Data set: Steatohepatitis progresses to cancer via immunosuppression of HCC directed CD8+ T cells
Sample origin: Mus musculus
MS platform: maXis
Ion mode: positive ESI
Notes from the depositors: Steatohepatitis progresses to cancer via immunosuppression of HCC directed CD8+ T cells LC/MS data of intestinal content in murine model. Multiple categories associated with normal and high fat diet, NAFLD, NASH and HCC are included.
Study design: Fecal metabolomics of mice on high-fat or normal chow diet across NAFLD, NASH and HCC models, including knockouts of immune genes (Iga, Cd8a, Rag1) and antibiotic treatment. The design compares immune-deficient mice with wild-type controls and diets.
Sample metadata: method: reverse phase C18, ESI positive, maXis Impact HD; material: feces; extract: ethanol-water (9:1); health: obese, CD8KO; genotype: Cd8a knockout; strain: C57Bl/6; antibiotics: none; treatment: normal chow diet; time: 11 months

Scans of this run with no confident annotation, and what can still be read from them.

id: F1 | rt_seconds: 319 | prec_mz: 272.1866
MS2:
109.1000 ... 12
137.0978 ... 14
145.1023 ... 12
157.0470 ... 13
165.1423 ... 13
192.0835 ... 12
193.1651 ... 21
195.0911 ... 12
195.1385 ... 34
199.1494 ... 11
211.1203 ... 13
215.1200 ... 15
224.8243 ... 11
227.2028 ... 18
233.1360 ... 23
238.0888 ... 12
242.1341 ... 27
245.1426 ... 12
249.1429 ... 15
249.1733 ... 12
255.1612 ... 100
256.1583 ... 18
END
Tentative composition C14H26NO4+.

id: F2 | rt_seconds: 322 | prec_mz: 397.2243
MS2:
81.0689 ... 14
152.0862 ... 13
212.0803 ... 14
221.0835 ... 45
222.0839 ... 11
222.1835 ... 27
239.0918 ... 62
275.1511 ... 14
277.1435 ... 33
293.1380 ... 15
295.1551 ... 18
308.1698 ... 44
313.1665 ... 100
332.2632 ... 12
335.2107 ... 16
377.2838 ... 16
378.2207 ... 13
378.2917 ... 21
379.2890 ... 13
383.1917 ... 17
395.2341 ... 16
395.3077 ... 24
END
Tentative composition C21H33O7+. A better scan would help confirm this.

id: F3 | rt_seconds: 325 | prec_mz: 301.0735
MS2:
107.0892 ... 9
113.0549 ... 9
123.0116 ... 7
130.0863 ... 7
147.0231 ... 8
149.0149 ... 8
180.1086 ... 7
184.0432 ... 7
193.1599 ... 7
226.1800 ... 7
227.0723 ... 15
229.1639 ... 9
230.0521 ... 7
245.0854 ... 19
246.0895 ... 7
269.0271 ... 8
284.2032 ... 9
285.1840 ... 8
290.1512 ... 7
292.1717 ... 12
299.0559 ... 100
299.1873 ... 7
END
Tentative composition C16H13O6+. A better scan would help confirm this.

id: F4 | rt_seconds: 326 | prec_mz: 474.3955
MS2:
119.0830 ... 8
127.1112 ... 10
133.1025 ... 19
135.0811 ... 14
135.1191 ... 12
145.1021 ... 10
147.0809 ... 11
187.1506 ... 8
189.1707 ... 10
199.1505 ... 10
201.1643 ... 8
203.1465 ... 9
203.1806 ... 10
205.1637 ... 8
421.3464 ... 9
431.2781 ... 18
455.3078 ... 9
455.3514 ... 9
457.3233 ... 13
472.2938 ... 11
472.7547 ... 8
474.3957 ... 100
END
Tentative composition C30H52NO3+.

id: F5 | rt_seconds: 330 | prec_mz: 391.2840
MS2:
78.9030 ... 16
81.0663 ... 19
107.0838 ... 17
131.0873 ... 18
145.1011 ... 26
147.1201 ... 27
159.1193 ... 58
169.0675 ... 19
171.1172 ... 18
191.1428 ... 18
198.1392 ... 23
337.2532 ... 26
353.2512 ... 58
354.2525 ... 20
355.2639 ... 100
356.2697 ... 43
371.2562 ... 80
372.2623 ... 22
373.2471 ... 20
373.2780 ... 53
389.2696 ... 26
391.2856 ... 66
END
Tentative composition C24H39O4+. May be an in-source fragment.

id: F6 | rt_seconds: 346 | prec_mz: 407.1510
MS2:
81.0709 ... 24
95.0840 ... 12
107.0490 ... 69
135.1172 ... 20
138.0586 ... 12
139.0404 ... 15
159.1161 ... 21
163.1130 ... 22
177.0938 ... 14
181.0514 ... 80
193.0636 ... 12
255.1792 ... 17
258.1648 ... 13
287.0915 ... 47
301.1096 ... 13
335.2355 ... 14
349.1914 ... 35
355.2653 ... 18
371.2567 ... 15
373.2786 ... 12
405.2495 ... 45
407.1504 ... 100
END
Tentative composition C24H23O6+.

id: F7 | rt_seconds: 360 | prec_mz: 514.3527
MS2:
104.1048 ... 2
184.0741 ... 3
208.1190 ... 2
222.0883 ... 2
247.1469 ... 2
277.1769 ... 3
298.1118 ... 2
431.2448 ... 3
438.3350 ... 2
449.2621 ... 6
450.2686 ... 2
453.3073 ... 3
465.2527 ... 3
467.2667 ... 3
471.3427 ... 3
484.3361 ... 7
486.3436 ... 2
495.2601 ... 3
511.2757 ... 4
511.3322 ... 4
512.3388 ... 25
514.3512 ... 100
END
Tentative composition C31H48NO5+. Another ion of the same compound would help confirm this.

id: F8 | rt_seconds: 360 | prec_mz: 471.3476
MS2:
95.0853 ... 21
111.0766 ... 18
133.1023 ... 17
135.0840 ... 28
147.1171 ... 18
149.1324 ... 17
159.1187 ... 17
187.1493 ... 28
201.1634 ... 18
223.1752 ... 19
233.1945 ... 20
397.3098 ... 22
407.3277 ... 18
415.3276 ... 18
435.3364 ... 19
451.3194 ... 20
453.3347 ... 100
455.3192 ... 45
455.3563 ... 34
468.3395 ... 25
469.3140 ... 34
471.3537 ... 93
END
Tentative composition C30H47O4+.

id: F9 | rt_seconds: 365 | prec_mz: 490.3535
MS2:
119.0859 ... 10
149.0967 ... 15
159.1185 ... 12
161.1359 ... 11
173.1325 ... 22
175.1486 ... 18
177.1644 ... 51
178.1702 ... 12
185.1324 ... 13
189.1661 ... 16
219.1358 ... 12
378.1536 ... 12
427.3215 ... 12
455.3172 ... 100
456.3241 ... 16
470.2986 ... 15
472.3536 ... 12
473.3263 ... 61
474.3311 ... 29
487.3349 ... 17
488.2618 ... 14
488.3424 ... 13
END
Tentative composition C29H48NO5+.
Peak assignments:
- 119.0859: C9H11+
- 149.0967: C10H13O+
- 159.1185: C12H15+
- 173.1325: C13H17+
- 175.1486: C13H19+
- 177.1644: C13H21+
- 185.1324: C14H17+
- 189.1661: C14H21+
- 427.3215: C28H43O3+ loss of CH5NO2
- 455.3172: C29H43O4+ loss of H2O + NH3
- 473.3263: C29H45O5+ loss of NH3

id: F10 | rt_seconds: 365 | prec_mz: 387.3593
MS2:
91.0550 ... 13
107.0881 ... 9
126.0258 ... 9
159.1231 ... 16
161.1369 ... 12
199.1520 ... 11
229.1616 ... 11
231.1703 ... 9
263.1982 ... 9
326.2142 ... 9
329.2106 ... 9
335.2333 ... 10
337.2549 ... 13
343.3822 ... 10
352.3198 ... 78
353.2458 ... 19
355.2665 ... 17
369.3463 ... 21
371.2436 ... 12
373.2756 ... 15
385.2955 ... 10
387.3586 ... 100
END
Tentative composition C22H47N2O3+. A better scan would help confirm this.

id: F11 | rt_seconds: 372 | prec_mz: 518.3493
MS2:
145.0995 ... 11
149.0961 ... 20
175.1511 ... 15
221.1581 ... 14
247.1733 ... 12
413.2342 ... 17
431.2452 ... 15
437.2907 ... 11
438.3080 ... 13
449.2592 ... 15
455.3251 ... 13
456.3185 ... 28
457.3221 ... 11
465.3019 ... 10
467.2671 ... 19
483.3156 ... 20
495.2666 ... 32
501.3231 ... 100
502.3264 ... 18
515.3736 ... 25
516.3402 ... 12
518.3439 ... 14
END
Tentative composition C30H48NO6+. Another ion of the same compound would help confirm this.
Peak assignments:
- 149.0961: C10H13O+
- 175.1511: C13H19+
- 247.1733: C16H23O2+
- 431.2452: C25H35O6+ loss of C5H13N
- 437.2907: C25H41O6+ loss of C5H7N
- 438.3080: C28H40NO3+ loss of C2H8O3
- 456.3185: C28H42NO4+ loss of C2H6O2
- 465.3019: C30H41O4+ loss of 2 H2O + NH3
- 483.3156: C30H43O5+ loss of H2O + NH3
- 501.3231: C30H45O6+ loss of NH3

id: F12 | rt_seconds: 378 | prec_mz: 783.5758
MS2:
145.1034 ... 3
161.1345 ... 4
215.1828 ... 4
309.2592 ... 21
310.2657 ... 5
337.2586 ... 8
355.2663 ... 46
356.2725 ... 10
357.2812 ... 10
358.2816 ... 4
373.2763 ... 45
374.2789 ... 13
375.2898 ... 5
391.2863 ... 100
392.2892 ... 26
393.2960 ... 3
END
Tentative composition C48H79O8+. A better scan would help confirm this.
Peak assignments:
- 309.2592: C23H33+
- 337.2586: C17H37O6+
- 355.2663: C24H35O2+
- 357.2812: C24H37O2+
- 373.2763: C24H37O3+
- 375.2898: C24H39O3+
- 391.2863: C24H39O4+

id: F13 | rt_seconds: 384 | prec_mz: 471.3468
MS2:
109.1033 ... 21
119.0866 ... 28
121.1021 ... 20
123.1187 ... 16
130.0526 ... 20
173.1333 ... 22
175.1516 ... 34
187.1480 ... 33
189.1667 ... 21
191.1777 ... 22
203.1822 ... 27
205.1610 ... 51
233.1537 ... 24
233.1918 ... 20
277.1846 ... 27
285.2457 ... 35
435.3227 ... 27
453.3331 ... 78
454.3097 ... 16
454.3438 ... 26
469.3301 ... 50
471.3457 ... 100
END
Tentative composition C30H47O4+.
Peak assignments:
- 109.1033: C8H13+
- 119.0866: C9H11+
- 121.1021: C9H13+
- 123.1187: C9H15+
- 173.1333: C13H17+
- 187.1480: C14H19+
- 189.1667: C14H21+
- 203.1822: C15H23+
- 205.1610: C14H21O+
- 233.1537: C15H21O2+
- 233.1918: C16H25O+
- 277.1846: C17H25O3+
- 285.2457: C17H33O3+
- 471.3457: C30H47O4+ precursor

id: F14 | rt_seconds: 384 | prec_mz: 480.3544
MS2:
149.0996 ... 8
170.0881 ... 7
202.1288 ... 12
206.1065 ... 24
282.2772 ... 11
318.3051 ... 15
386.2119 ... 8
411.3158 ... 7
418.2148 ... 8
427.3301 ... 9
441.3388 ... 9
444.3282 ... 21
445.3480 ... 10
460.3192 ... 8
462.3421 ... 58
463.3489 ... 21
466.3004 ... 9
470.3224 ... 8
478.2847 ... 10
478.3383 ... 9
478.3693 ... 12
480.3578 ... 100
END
Tentative composition C24H50NO8+. A better scan would help confirm this.

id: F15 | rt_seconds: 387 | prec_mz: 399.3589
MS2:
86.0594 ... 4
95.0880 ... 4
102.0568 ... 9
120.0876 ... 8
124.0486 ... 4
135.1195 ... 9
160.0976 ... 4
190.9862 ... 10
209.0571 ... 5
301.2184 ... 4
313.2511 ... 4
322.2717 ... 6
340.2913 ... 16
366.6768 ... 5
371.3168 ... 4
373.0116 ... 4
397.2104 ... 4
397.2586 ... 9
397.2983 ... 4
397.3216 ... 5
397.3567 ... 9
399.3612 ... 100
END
Low-mass fragments fit 135.1195 C10H15+, 102.0568 C4H8NO2+, 86.0594 C4H8NO+.

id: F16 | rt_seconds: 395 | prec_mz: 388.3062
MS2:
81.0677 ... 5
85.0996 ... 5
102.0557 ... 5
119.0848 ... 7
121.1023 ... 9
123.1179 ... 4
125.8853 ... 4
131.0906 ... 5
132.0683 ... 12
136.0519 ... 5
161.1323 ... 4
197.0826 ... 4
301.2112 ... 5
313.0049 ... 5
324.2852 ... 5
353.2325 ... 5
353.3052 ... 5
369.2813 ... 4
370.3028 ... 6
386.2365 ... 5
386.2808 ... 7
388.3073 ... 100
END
Tentative composition C21H42NO5+. A better scan would help confirm this.

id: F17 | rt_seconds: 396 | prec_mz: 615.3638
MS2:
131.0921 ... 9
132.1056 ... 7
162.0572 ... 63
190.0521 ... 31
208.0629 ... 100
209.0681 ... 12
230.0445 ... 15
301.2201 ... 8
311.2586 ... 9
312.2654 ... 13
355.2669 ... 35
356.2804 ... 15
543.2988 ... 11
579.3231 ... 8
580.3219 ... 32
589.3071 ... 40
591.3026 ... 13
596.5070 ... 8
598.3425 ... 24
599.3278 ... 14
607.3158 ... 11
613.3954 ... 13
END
Losses from the precursor: NH3 to 598.3425, H2O + NH3 to 580.3219.

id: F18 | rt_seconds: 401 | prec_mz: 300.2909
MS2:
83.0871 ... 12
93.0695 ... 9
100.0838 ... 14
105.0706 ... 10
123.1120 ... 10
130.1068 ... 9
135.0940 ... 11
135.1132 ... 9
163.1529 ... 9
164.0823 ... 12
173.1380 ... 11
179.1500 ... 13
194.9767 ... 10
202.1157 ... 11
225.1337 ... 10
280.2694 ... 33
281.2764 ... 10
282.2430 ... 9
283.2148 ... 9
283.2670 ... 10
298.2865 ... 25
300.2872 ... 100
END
Low-mass fragments fit 83.0871 C6H11+.

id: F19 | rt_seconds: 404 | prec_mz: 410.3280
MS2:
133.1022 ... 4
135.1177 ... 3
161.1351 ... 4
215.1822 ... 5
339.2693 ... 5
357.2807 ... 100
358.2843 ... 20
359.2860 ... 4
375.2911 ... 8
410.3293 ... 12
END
[M+NH4]+ of C24H40O4; probably ChenoDeoxyCholic acid, CC(CCC(=O)O)C1CCC2C3C(O)CC4CC(O)CCC4(C)C3CCC12C or a near isomer. Class: Steroids and steroid derivatives.
Peak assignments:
- 133.1022: C10H13+
- 215.1822: C16H23+
- 339.2693: C24H35O+ loss of H9NO3
- 357.2807: C24H37O2+ loss of 2 H2O + NH3
- 375.2911: C24H39O3+ loss of H2O + NH3
Ranked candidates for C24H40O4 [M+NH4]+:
- 0.30 Deoxycholic acid, CC(CCC(=O)O)C1CCC2C3CCC4CC(O)CCC4(C)C3CC(O)C12C
- 0.09 ChenoDeoxyCholic acid, CC(CCC(=O)O)C1CCC2C3C(O)CC4CC(O)CCC4(C)C3CCC12C
- 0.09 Hyodeoxycholic acid, CC(CCC(=O)O)C1CCC2C3CC(O)C4CC(O)CCC4(C)C3CCC12C
- 0.05 CC(CCC(=O)O)C1CCC2C3CCC4CC(O)CCC4(C)C3C(O)CC12C
- 0.47 something else

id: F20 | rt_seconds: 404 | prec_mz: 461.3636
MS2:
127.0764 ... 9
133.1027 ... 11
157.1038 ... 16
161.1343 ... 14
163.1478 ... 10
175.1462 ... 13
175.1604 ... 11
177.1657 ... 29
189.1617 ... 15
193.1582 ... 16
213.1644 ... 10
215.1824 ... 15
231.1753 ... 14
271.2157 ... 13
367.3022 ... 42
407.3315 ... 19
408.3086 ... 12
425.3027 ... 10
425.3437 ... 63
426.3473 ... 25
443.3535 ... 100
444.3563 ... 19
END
C29H49O4+; most likely C29H48O4 as [M+H]+. No structure assigned.
Peak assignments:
- 127.0764: C7H11O2+
- 133.1027: C10H13+
- 157.1038: C12H13+
- 161.1343: C12H17+
- 163.1478: C12H19+
- 177.1657: C13H21+
- 193.1582: C13H21O+
- 213.1644: C16H21+
- 215.1824: C16H23+
- 231.1753: C16H23O+
- 367.3022: C26H39O+ loss of C3H10O3
- 407.3315: C29H43O+ loss of 3 H2O
- 425.3437: C29H45O2+ loss of 2 H2O
- 443.3535: C29H47O3+ loss of H2O

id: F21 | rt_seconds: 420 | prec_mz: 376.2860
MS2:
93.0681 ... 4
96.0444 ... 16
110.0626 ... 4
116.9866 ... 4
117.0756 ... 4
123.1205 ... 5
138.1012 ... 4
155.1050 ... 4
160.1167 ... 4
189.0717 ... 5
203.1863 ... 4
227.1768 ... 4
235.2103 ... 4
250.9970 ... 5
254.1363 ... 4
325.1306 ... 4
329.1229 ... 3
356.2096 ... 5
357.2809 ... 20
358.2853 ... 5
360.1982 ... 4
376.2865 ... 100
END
Tentative composition C23H38NO3+.

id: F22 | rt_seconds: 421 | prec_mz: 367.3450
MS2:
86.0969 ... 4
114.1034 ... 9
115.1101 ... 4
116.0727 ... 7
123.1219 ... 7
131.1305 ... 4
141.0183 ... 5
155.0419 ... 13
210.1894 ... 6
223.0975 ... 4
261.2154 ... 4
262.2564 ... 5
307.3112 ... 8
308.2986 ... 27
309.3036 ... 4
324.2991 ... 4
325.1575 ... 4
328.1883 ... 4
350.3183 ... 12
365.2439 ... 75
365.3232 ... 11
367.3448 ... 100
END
Composition C21H43N4O+; not identified further. A better scan would help confirm this.
